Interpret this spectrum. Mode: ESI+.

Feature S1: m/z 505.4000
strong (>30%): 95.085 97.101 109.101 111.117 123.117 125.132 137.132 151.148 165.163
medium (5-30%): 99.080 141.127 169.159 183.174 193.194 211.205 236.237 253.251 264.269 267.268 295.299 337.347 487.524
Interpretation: Best ion formula, uncertain: C30H53N2O4+. A better scan would help confirm this. Eluted at 3941 s.
Peak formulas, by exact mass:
  337.347: C23H45O+
  295.299: C20H39O+
  267.268: C18H35O+
  264.269: C18H34N+
  253.251: C17H33O+
  236.237: C16H30N+
  211.205: C14H27O+
  193.194: C14H25+
  183.174: C12H23O+
  169.159: C11H21O+
  165.163: C12H21+
  151.148: C11H19+
  141.127: C9H17O+
  137.132: C10H17+
  125.132: C9H17+
  123.117: C9H15+
  111.117: C8H15+
  109.101: C8H13+
  99.080: C6H11O+
  97.101: C7H13+
  95.085: C7H11+

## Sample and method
Species: Homo sapiens
Acquired on: LTQ Orbitrap Velos
Study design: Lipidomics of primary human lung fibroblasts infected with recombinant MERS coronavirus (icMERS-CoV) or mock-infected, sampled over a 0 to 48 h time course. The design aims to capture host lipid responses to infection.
Treatment: icMERS-CoV infection
Method: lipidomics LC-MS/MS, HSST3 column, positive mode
Material: primary lung fibroblasts
Time: 36 h
Study: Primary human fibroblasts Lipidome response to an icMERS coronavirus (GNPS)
